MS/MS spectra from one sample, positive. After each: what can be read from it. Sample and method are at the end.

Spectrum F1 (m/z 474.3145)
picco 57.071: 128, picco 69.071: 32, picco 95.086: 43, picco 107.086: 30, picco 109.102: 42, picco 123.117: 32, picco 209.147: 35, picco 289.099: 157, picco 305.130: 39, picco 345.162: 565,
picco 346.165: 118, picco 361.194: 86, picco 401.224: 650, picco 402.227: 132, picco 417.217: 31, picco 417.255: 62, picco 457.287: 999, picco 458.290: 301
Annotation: Ion formula probably C28H45NO3P+. Another ion of the same compound would help confirm this. Observed at 12.6 min.
Peak formulas, by exact mass: m/z 57.071 C4H9+ | m/z 95.086 C7H11+ | m/z 109.102 C8H13+ | m/z 289.099 C16H18O3P+ | m/z 345.162 C20H26O3P+ | m/z 361.194 C21H30O3P+ | m/z 401.224 C24H34O3P+ (loss of C4H11N) | m/z 417.255 C25H38O3P+ (loss of C3H7N) | m/z 457.287 C28H42O3P+ (loss of NH3)

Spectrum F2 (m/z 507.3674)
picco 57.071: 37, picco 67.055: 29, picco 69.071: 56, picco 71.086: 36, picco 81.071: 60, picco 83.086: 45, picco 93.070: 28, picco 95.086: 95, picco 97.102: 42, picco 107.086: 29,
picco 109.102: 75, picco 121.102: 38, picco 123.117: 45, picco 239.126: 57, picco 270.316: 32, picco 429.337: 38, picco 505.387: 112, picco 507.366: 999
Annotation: Ion C28H52NaO6+, likely [M+Na]+ of C28H52O6; structure open. Another ion of the same compound would help confirm this. Observed at 12.7 min.
Peak formulas, by exact mass: m/z 57.071 C4H9+ | m/z 67.055 C5H7+ | m/z 69.071 C5H9+ | m/z 71.086 C5H11+ | m/z 81.071 C6H9+ | m/z 83.086 C6H11+ | m/z 93.070 C7H9+ | m/z 95.086 C7H11+ | m/z 97.102 C7H13+ | m/z 107.086 C8H11+ | m/z 109.102 C8H13+ | m/z 121.102 C9H13+ | m/z 123.117 C9H15+ | m/z 239.126 C11H20NaO4+ | m/z 507.366 precursor

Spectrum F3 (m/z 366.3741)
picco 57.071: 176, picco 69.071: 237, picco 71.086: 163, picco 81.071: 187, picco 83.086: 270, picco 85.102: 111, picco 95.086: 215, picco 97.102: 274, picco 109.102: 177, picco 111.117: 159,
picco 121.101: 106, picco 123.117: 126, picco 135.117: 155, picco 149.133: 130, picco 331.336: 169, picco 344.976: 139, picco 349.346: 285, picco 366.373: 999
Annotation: Ion C24H48NO+, likely [M+H]+ of C24H47NO; structure open. Class: Fatty Acyls. Observed at 12.7 min.
Peak formulas, by exact mass: m/z 57.071 C4H9+ | m/z 69.071 C5H9+ | m/z 71.086 C5H11+ | m/z 81.071 C6H9+ | m/z 83.086 C6H11+ | m/z 85.102 C6H13+ | m/z 95.086 C7H11+ | m/z 97.102 C7H13+ | m/z 109.102 C8H13+ | m/z 111.117 C8H15+ | m/z 121.101 C9H13+ | m/z 123.117 C9H15+ | m/z 135.117 C10H15+ | m/z 149.133 C11H17+ | m/z 331.336 C24H43+ (loss of H2O + NH3) | m/z 349.346 C24H45O+ (loss of NH3) | m/z 366.373 precursor

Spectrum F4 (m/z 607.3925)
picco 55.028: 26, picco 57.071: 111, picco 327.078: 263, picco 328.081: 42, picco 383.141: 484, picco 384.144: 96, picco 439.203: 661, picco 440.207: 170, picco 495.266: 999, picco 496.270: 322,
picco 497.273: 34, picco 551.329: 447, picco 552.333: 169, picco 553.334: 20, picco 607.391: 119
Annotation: Ion C38H56O4P+, likely [M+H]+ of C38H55O4P; structure open. Class: Organic phosphoric acids and derivatives. Observed at 12.6 min.
Peak formulas, by exact mass: m/z 57.071 C4H9+ | m/z 327.078 C18H16O4P+ | m/z 383.141 C22H24O4P+ | m/z 439.203 C26H32O4P+ | m/z 495.266 C30H40O4P+ | m/z 551.329 C34H48O4P+ (loss of C4H8) | m/z 607.391 precursor
Possible structures for C38H55O4P [M+H]+ (probability): CC(C)(C)c1ccc(OP(=O)(Oc2ccc(C(C)(C)C)cc2C(C)(C)C)Oc2ccc(C(C)(C)C)cc2C(C)(C)C)cc1 (in silico): 0.20 | something else: 0.80

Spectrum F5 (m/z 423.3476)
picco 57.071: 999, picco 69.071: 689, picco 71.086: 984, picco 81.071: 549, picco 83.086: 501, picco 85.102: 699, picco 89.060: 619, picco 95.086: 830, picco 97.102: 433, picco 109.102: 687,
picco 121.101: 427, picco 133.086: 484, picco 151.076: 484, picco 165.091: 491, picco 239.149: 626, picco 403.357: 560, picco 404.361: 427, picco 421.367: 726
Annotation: Ion formula probably C26H47O4+. Observed at 12.8 min.
Peak formulas, by exact mass: m/z 57.071 C4H9+ | m/z 69.071 C5H9+ | m/z 71.086 C5H11+ | m/z 81.071 C6H9+ | m/z 83.086 C6H11+ | m/z 85.102 C6H13+ | m/z 95.086 C7H11+ | m/z 97.102 C7H13+ | m/z 109.102 C8H13+ | m/z 121.101 C9H13+ | m/z 151.076 C9H11O2+ | m/z 165.091 C10H13O2+

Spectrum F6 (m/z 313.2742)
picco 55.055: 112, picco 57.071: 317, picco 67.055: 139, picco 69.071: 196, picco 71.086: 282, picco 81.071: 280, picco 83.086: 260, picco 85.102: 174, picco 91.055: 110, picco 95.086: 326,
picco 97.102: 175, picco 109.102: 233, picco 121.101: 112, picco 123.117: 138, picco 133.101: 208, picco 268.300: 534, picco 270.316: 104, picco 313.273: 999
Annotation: The ion is C19H37O3+. Possibly formed in the source. Observed at 12.8 min.
Peak formulas, by exact mass: m/z 55.055 C4H7+ | m/z 57.071 C4H9+ | m/z 67.055 C5H7+ | m/z 69.071 C5H9+ | m/z 71.086 C5H11+ | m/z 81.071 C6H9+ | m/z 83.086 C6H11+ | m/z 85.102 C6H13+ | m/z 91.055 C7H7+ | m/z 95.086 C7H11+ | m/z 97.102 C7H13+ | m/z 109.102 C8H13+ | m/z 121.101 C9H13+ | m/z 123.117 C9H15+ | m/z 133.101 C10H13+ | m/z 313.273 precursor

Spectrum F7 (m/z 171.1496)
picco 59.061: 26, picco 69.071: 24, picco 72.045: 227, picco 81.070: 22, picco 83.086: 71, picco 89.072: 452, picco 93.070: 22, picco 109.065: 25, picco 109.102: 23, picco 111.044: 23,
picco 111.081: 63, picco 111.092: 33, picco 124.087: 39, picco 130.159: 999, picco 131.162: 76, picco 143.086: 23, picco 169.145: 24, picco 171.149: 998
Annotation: Ion C9H19N2O+, likely [M+H]+ of C9H18N2O; structure open. Observed at 12.6 min.

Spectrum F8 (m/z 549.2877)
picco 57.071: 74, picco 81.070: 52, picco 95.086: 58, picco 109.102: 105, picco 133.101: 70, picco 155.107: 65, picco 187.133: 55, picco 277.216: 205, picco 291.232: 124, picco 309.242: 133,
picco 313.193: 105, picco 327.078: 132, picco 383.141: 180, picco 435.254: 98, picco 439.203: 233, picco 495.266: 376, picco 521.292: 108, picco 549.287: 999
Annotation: Mass differences fit CO to 521.292. Small ions: 133.101 C10H13+, 109.102 C8H13+, 95.086 C7H11+, 81.070 C6H9+, 57.071 C4H9+. Observed at 12.6 min.

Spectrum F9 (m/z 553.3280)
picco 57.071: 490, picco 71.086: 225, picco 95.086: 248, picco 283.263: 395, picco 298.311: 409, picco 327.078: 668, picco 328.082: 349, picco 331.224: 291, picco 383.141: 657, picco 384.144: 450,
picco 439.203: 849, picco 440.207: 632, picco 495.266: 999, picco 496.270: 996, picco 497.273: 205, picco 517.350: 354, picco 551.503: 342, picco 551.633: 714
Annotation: Mass differences fit HCl to 517.350. Small ions: 95.086 C7H11+, 71.086 C5H11+, 57.071 C4H9+. Observed at 12.6 min.

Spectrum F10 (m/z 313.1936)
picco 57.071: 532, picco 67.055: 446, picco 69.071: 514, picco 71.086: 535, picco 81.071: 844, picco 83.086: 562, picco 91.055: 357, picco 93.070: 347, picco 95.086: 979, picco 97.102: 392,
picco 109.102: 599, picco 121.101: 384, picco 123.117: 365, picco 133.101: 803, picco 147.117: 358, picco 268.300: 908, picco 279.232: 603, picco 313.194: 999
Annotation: Small ions: 147.117 C11H15+, 133.101 C10H13+, 123.117 C9H15+, 121.101 C9H13+, 109.102 C8H13+, 97.102 C7H13+, 95.086 C7H11+, 93.070 C7H9+, 91.055 C7H7+, 83.086 C6H11+, 81.071 C6H9+, 71.086 C5H11+, 69.071 C5H9+, 67.055 C5H7+, 57.071 C4H9+. Observed at 12.6 min.

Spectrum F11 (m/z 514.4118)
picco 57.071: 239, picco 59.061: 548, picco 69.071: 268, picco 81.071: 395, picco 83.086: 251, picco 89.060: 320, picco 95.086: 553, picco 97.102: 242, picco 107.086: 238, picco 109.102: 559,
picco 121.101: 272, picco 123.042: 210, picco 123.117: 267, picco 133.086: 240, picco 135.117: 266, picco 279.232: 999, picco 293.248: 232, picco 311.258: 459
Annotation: Ion C29H56NO6+, likely [M+NH4]+ of C29H52O6; structure open. Observed at 12.6 min.
Peak formulas, by exact mass: m/z 57.071 C4H9+ | m/z 69.071 C5H9+ | m/z 81.071 C6H9+ | m/z 83.086 C6H11+ | m/z 95.086 C7H11+ | m/z 97.102 C7H13+ | m/z 107.086 C8H11+ | m/z 109.102 C8H13+ | m/z 121.101 C9H13+ | m/z 123.117 C9H15+ | m/z 135.117 C10H15+ | m/z 279.232 C18H31O2+ | m/z 293.248 C19H33O2+ | m/z 311.258 C19H35O3+

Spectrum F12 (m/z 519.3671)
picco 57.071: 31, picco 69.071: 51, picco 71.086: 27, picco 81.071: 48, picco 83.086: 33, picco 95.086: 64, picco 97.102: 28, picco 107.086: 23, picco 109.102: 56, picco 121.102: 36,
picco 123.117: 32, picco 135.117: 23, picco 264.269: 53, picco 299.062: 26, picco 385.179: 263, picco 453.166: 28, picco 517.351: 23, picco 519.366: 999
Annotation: Ion C29H52NaO6+, likely [M+Na]+ of C29H52O6; structure open. Another ion of the same compound would help confirm this. Observed at 12.5 min.
Peak formulas, by exact mass: m/z 57.071 C4H9+ | m/z 69.071 C5H9+ | m/z 71.086 C5H11+ | m/z 81.071 C6H9+ | m/z 83.086 C6H11+ | m/z 95.086 C7H11+ | m/z 97.102 C7H13+ | m/z 107.086 C8H11+ | m/z 109.102 C8H13+ | m/z 121.102 C9H13+ | m/z 123.117 C9H15+ | m/z 135.117 C10H15+ | m/z 519.366 precursor

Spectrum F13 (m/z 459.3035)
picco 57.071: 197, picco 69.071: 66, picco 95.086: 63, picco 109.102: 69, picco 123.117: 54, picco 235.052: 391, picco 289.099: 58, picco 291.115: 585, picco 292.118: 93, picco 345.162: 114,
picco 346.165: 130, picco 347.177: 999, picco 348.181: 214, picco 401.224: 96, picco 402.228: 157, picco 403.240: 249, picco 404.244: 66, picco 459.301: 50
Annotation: Ion C28H44O3P+, likely [M+H]+ of C28H43O3P; structure open. Class: Benzene and substituted derivatives. Observed at 12.7 min.
Peak formulas, by exact mass: m/z 57.071 C4H9+ | m/z 69.071 C5H9+ | m/z 95.086 C7H11+ | m/z 109.102 C8H13+ | m/z 123.117 C9H15+ | m/z 235.052 C12H12O3P+ | m/z 289.099 C16H18O3P+ | m/z 291.115 C16H20O3P+ | m/z 345.162 C20H26O3P+ | m/z 347.177 C20H28O3P+ | m/z 401.224 C24H34O3P+ (loss of C4H10) | m/z 403.240 C24H36O3P+ (loss of C4H8) | m/z 459.301 precursor
Possible structures for C28H43O3P [M+H]+ (probability): bis(2,4-ditert-butylphenyl) hydrogen phosphite, CC(C)(C)c1ccc(OP(O)Oc2ccc(C(C)(C)C)cc2C(C)(C)C)c(C(C)(C)C)c1: 0.14 | bis(3,4-ditert-butylphenyl) hydrogen phosphite, CC(C)(C)c1ccc(OP(O)Oc2ccc(C(C)(C)C)c(C(C)(C)C)c2)cc1C(C)(C)C: 0.03 | something else: 0.83

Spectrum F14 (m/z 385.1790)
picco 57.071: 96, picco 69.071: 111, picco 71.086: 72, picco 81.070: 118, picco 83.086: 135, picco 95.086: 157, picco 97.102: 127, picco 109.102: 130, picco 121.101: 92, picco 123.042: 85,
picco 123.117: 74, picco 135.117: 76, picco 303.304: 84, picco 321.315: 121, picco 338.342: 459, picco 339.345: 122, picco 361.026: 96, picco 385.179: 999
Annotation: Small ions: 135.117 C10H15+, 123.117 C9H15+, 121.101 C9H13+, 109.102 C8H13+, 97.102 C7H13+, 95.086 C7H11+, 83.086 C6H11+, 81.070 C6H9+, 71.086 C5H11+, 69.071 C5H9+, 57.071 C4H9+. Observed at 12.7 min.

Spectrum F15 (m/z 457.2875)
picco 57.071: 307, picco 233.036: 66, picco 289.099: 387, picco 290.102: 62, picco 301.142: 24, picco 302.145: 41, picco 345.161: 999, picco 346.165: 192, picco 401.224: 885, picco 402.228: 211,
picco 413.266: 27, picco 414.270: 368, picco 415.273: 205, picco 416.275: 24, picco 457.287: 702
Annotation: Ion formula probably C28H42O3P+. Observed at 12.6 min.
Peak formulas, by exact mass: m/z 57.071 C4H9+ | m/z 233.036 C12H10O3P+ | m/z 289.099 C16H18O3P+ | m/z 345.161 C20H26O3P+ | m/z 401.224 C24H34O3P+ (loss of C4H8) | m/z 457.287 precursor
Possible structures for C28H41O3P [M+H]+ (probability): CC(C)(C)c1cc(C(C)(C)C)c2op(O)oc3c(C(C)(C)C)cc(C(C)(C)C)cc3c2c1: 0.27 | something else: 0.73

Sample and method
Listed for the study as a whole: Synechococcus, environmental samples
Instrument: Q Exactive HF-X
Preparation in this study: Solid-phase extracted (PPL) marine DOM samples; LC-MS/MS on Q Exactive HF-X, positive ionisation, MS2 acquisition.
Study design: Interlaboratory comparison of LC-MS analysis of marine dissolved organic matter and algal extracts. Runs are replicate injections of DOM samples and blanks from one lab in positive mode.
Method: positive mode, MS2, Q Exactive HF-X
Title: DOM Interlab-LCMS 2021 - lab 18
Tags: DOM, Interlab LCMS
MassIVE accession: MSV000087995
